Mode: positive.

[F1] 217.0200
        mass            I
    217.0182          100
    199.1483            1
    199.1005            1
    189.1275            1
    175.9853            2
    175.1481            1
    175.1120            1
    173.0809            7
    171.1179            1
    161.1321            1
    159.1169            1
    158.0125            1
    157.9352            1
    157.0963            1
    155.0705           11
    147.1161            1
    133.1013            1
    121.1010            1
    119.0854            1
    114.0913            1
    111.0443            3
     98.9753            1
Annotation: Unknown. tR 5187 s.

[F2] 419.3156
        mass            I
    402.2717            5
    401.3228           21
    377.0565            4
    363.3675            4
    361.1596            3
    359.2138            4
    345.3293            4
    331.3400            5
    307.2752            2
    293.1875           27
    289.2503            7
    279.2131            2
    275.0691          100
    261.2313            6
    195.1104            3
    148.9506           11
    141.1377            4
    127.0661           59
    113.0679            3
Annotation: Best ion formula, uncertain: C26H43O4+. A better scan would help confirm this. Some main peaks are unassigned, so the spectrum may be mixed. tR 5169 s.

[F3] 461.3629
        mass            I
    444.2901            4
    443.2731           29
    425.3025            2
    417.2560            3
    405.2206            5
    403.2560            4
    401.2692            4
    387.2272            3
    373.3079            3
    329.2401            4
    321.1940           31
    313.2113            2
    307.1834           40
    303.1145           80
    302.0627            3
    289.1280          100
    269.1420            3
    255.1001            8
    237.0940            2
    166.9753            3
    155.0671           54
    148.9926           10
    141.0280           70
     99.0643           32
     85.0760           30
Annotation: Ion formula C29H49O4+; adduct and structure open. A better scan would help confirm this. Some main peaks are unassigned, so the spectrum may be mixed. tR 5224 s.

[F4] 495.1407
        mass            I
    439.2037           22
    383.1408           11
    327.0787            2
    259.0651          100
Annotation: Candidate ion formulas, none certain: C20H28N2NaO9S+, score 0.11. tR 5221 s.

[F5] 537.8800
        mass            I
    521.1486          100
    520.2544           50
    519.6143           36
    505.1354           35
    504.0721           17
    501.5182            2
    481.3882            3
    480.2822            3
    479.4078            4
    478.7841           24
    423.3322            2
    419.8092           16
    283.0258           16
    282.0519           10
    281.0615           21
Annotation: Reads as inorganic or metal-containing ion. A better scan would help confirm this. tR 5173 s.

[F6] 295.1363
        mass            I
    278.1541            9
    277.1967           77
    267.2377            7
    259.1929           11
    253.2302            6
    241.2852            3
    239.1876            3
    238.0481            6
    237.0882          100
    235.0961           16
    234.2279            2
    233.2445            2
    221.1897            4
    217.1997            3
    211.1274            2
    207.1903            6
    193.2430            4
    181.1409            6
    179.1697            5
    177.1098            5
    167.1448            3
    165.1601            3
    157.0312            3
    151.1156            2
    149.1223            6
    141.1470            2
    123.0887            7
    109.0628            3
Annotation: Reads as siloxane background ion. A better scan would help confirm this. tR 5202 s.

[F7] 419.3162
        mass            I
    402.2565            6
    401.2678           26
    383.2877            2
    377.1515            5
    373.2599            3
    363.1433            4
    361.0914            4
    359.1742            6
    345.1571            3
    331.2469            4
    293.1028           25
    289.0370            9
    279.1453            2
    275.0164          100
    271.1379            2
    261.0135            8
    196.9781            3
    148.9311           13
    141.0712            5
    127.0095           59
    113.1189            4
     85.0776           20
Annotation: Best ion formula, uncertain: C26H43O4+. A better scan would help confirm this. Some main peaks are unassigned, so the spectrum may be mixed. tR 5232 s.

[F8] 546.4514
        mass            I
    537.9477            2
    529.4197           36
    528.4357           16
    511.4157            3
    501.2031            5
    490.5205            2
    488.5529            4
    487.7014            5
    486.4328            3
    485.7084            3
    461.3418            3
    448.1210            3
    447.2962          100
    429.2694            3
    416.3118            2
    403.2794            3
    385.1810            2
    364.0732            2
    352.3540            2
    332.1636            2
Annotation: Best ion formula, uncertain: C34H60NO4+. A better scan would help confirm this. tR 5257 s.

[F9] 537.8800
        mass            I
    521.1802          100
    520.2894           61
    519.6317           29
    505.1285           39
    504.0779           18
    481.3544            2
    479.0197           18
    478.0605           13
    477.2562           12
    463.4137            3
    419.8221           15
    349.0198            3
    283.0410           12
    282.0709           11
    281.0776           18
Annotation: Reads as inorganic or metal-containing ion. A better scan would help confirm this. tR 5236 s.

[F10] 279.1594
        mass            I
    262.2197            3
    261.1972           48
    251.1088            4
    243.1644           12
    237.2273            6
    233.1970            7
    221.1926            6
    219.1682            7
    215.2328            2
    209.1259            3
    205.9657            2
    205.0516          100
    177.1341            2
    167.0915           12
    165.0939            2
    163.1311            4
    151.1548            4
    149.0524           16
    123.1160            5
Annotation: Ion formula C16H23O4+; adduct and structure open. A better scan would help confirm this. Some main peaks are unassigned, so the spectrum may be mixed. tR 5227 s.

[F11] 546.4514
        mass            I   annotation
    529.4007           26
    528.4694           20
    511.4614            4
    510.3565            2
    501.5109            2
    488.3407            3
    487.4485            2
    486.4529            4
    461.3250            3
    447.3642          100 C32H47O+ loss of C2H13NO3
Annotation: Best ion formula, uncertain: C34H60NO4+. A better scan would help confirm this. tR 5194 s.

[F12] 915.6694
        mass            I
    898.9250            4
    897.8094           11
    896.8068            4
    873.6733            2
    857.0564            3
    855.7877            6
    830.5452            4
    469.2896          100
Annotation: Best ion formula, uncertain: C56H92NaO8+. tR 5255 s.

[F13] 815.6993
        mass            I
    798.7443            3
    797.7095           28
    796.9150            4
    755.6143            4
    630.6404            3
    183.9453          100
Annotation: Best ion formula, uncertain: C47H96N2O6P+. Some main peaks are unassigned, so the spectrum may be mixed. tR 5197 s.

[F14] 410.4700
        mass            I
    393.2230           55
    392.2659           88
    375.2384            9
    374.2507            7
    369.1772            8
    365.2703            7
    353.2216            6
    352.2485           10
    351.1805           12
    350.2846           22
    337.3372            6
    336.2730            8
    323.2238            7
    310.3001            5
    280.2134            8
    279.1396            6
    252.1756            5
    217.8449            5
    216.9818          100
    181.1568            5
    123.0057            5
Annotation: Best ion formula, uncertain: C28H60N+. A better scan would help confirm this. tR 5251 s.

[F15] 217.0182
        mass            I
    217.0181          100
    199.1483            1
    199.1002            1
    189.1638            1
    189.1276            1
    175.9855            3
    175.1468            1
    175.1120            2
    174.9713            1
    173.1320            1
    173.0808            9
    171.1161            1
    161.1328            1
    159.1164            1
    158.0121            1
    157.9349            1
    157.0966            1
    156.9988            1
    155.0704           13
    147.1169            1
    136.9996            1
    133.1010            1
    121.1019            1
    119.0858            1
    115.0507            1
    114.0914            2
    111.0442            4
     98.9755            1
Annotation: Neutral losses: C3H6 to 174.9713. tR 5249 s.

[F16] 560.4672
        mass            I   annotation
    543.4224           50
    542.4316          100 C35H58O4+•
    528.5142            8
    525.3918           14
    524.4596            8
    518.8483            7
    517.3547            7
    515.2914            7
    514.5057            7
    502.3397           17
    500.3428           28
    498.5346            7
    497.2234            8
    486.3747            9
    484.2541           13
    475.0493           14
    471.8162            6
    461.3878           62 C29H51NO3+•
    443.4488            8
    441.2550            7
    433.3478            7
    430.2888            6
    429.2612            6
    428.2799           11
    425.3220            7
    388.3058            8
    352.2621            7
    295.1339            6
Annotation: Best ion formula, uncertain: C35H62NO4+. A better scan would help confirm this. tR 5205 s.

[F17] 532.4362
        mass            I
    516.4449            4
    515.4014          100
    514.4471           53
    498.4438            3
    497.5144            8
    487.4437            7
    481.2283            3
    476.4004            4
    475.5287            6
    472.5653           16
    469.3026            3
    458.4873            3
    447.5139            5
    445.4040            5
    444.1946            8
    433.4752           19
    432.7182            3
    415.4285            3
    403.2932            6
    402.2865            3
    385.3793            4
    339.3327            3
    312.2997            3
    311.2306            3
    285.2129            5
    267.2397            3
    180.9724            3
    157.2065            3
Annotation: Best ion formula, uncertain: C33H58NO4+. tR 5246 s.

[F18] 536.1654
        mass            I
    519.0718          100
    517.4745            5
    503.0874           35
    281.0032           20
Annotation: Reads as siloxane background ion. A better scan would help confirm this. tR 5179 s.

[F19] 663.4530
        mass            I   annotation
    607.3917           15 C38H56O4P+ loss of C4H8
    551.3284           62 C34H48O4P+
    495.2661          100 C30H40O4P+
    439.2035           13 C26H32O4P+
    427.0635            4
    217.0176            2
Annotation: [M+H]+ of C42H63O4P, probably Tris(2,4-di-tert-butylphenyl)phosphate, CC(C)(C)c1ccc(OP(=O)(Oc2ccc(C(C)(C)C)cc2C(C)(C)C)Oc2ccc(C(C)(C)C)cc2C(C)(C)C)c(C(C)(C)C)c1. Likely class: Organic phosphoric acids and derivatives. tR 5219 s.
Possible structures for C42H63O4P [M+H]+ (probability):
Tris(2,4-di-tert-butylphenyl)phosphate, CC(C)(C)c1ccc(OP(=O)(Oc2ccc(C(C)(C)C)cc2C(C)(C)C)Oc2ccc(C(C)(C)C)cc2C(C)(C)C)c(C(C)(C)C)c1 (0.80)
tris(3,5-ditert-butylphenyl) phosphate, CC(C)(C)c1cc(OP(=O)(Oc2cc(C(C)(C)C)cc(C(C)(C)C)c2)Oc2cc(C(C)(C)C)cc(C(C)(C)C)c2)cc(C(C)(C)C)c1 (0.04)
none of these (0.16)

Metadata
Organism or sample type: Mus musculus
Mass spectrometer: LTQ Orbitrap Velos
Preparation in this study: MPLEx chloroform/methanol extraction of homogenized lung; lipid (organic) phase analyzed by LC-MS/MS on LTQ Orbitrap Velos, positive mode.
Material: lung
Method: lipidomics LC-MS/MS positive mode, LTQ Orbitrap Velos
Time: 2 days
Title: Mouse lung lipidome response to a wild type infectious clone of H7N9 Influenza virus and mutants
Keywords: omics, lipidomics, H7N9
